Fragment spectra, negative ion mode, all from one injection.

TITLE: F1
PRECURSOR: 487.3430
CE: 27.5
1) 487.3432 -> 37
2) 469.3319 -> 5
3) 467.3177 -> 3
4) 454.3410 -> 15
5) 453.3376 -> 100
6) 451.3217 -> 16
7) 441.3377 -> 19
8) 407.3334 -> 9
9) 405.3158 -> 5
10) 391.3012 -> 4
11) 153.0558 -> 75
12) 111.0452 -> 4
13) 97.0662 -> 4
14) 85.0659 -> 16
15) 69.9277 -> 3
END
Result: Composition C30H47O5-; not identified further. Estimated probability 1.00.
Annotated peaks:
- 85.0659: C5H9O-
- 153.0558: C8H9O3-
- 407.3334: C29H43O- (CH4O4 lost)
- 441.3377: C29H45O3- (CH2O2 lost)
- 451.3217: C30H43O3- (2 H2O lost)
- 469.3319: C30H45O4- (H2O lost)
- 487.3432: C30H47O5- (precursor)

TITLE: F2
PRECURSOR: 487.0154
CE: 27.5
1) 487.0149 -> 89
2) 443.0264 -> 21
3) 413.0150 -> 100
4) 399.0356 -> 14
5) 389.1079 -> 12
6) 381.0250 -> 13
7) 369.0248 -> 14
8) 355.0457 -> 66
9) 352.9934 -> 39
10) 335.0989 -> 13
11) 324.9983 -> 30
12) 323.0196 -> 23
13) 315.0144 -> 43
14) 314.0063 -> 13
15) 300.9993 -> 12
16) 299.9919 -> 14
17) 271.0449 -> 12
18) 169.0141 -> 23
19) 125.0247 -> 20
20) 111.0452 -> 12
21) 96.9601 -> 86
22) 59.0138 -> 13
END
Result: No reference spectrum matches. No confident formula. Neutral losses: CO2 to 443.0264, C2H2O3 to 413.0150. Fragments with one fitting formula: 125.0247 C6H5O3-, 111.0452 C6H7O2-, 59.0138 C2H3O2-.

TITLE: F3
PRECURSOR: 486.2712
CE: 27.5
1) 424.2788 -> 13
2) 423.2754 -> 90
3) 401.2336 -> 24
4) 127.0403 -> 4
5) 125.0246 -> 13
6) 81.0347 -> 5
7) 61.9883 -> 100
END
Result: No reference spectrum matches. Formula candidates: C24H40NO9- 0.90. If C24H40NO9-: fragment formulas: 127.0403 C6H7O3-, 125.0246 C6H5O3-, 81.0347 C5H5O-.

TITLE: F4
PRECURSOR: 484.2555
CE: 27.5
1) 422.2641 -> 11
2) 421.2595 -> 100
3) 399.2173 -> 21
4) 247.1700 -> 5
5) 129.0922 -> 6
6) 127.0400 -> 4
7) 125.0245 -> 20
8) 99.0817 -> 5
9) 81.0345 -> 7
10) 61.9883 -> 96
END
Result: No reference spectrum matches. No confident formula. Fragments with one fitting formula: 129.0922 C7H13O2-, 125.0245 C6H5O3-, 81.0345 C5H5O-.

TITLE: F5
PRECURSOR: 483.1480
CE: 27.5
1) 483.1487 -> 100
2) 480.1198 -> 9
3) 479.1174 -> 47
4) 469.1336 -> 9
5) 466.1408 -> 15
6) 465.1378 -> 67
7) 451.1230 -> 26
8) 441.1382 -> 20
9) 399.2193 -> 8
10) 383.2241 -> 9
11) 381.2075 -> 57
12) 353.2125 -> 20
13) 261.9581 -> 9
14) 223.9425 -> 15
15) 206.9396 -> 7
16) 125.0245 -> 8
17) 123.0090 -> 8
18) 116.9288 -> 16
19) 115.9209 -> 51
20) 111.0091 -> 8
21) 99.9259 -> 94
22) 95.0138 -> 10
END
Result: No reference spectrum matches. No confident formula. Neutral losses: H2O to 465.1378, CH4O to 451.1230, C2H2O to 441.1382. Fragments with one fitting formula: 125.0245 C6H5O3-, 111.0091 C5H3O3-, 95.0138 C5H3O2-.

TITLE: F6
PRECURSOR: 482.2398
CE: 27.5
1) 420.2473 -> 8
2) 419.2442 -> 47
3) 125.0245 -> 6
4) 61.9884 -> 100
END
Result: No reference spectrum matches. Formula candidates: C24H36NO9- 0.89. Fragments with one fitting formula: 125.0245 C6H5O3-.

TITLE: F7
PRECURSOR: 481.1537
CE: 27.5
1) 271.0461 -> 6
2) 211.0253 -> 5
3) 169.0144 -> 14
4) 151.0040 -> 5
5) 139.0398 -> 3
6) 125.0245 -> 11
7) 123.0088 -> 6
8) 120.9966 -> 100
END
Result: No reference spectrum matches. Formula candidates: C23H29O9S- 0.47. Fragments with one fitting formula: 125.0245 C6H5O3-.

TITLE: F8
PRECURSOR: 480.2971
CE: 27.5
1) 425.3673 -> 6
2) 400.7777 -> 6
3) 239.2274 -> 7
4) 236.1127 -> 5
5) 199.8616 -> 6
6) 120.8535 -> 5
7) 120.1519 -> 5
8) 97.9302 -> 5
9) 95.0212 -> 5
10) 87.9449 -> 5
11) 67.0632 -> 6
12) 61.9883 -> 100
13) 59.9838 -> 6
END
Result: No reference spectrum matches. Formula candidates: C26H42NO7- 0.19.

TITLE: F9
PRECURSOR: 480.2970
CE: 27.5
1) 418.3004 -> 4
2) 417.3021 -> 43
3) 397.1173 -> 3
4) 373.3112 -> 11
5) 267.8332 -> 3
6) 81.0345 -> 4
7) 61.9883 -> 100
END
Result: Best ion formula, uncertain: C26H42NO7-. Estimated probability 0.83.
Annotated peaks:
- 81.0345: C5H5O-
- 373.3112: C25H41O2- (CHNO5 lost)

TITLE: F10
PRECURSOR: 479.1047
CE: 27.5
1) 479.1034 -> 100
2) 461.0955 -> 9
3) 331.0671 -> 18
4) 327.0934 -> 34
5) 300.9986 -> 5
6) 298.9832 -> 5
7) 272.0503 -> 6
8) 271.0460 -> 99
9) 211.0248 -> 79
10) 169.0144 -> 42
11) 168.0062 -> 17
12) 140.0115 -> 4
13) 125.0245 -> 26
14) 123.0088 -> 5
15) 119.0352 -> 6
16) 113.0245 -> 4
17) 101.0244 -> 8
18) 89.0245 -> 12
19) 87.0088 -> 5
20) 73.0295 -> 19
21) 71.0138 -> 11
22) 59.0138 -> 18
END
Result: Likely metal adduct ion. Estimated probability 0.57.

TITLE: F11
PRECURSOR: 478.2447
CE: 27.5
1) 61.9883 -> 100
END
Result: Best ion formula, uncertain: C25H36NO8-. Estimated probability 0.82.

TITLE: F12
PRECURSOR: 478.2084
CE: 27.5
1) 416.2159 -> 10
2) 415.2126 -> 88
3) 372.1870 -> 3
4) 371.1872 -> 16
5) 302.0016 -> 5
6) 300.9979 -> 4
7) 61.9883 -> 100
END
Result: Best ion formula, uncertain: C24H32NO9-. Estimated probability 0.61.
Annotated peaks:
- 371.1872: C22H27O5- (C2H5NO4 lost)

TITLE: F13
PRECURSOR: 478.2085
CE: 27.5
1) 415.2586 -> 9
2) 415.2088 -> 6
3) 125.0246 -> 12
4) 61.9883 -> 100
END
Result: Best ion formula, uncertain: C24H32NO9-. Estimated probability 0.61.
Annotated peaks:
- 125.0246: C6H5O3-

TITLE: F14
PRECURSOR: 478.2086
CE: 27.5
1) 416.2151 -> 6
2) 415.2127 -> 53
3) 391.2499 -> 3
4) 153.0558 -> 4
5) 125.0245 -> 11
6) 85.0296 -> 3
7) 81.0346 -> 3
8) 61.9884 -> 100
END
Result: Best ion formula, uncertain: C24H32NO9-. Estimated probability 0.61.
Annotated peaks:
- 125.0245: C6H5O3-

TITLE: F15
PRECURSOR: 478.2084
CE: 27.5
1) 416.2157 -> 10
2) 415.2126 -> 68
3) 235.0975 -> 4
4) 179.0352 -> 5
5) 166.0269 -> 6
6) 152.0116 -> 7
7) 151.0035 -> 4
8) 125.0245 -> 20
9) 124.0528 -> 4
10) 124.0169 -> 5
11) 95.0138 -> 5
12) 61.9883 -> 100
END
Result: Best ion formula, uncertain: C24H32NO9-. Estimated probability 0.61.
Annotated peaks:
- 95.0138: C5H3O2-
- 125.0245: C6H5O3-
- 179.0352: C9H7O4-
- 235.0975: C13H15O4-

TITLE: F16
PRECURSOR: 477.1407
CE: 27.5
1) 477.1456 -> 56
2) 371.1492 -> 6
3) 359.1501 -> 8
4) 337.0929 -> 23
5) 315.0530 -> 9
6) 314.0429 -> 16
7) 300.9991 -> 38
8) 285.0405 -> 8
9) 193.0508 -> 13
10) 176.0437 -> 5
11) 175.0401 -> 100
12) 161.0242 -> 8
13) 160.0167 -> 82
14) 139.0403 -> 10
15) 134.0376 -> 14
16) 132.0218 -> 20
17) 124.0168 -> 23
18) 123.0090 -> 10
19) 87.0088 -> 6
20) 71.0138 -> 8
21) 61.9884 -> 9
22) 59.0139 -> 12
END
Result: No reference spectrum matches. No confident formula. Fragments with one fitting formula: 139.0403 C7H7O3-, 87.0088 C3H3O3-, 71.0138 C3H3O2-, 59.0139 C2H3O2-.

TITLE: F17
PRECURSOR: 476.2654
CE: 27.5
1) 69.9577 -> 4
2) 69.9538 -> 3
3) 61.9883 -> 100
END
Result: Best ion formula, uncertain: C26H38NO7-. Estimated probability 0.89.

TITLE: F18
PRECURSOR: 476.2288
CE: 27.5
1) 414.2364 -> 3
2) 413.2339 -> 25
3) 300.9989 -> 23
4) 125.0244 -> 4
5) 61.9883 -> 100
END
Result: Best ion formula, uncertain: C25H34NO8-. Estimated probability 0.51.

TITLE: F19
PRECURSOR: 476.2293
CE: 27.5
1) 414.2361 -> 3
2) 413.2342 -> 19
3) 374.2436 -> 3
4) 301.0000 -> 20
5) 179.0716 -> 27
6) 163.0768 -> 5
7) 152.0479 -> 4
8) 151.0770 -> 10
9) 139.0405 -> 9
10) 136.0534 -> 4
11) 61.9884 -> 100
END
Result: Best ion formula, uncertain: C25H34NO8-. Estimated probability 0.51.
Annotated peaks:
- 139.0405: C7H7O3-
- 151.0770: C9H11O2-
- 163.0768: C10H11O2-
- 179.0716: C10H11O3-

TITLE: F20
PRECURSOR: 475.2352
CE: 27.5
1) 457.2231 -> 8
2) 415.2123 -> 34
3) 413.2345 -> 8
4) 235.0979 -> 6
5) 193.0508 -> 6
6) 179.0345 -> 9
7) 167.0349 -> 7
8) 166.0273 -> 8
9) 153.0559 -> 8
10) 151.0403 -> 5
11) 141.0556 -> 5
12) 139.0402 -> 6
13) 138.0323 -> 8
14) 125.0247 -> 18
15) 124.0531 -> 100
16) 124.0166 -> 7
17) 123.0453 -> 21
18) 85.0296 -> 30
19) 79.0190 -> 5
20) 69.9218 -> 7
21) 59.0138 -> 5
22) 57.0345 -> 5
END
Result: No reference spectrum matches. Formula candidates: C26H35O8- 0.63. If right, neutral C26H36O8, [M-H]-. If C26H35O8-: assigned ions: 457.2231 C26H33O7-, 415.2123 C24H31O6-, 413.2345 C25H33O5-, 235.0979 C13H15O4-, 193.0508 C10H9O4-, 179.0345 C9H7O4-, 167.0349 C8H7O4-, 153.0559 C8H9O3-, 151.0403 C8H7O3-, 141.0556 C7H9O3-, 139.0402 C7H7O3-, 125.0247 C6H5O3-, 123.0453 C7H7O2-, 85.0296 C4H5O2-, 79.0190 C5H3O-, 59.0138 C2H3O2-, 57.0345 C3H5O-.

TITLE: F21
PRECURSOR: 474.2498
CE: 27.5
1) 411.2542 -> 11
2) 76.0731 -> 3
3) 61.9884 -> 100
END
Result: Best ion formula, uncertain: C26H36NO7-. Estimated probability 0.83.

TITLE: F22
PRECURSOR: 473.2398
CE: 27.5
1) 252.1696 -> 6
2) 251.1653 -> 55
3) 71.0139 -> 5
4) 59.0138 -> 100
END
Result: Best ion formula, uncertain: C23H37O10-. Estimated probability 0.83.
Annotated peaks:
- 59.0138: C2H3O2-
- 71.0139: C3H3O2-
- 251.1653: C15H23O3-

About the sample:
Study organism: Syzygium hancei
Acquired on: Q Exactive
Data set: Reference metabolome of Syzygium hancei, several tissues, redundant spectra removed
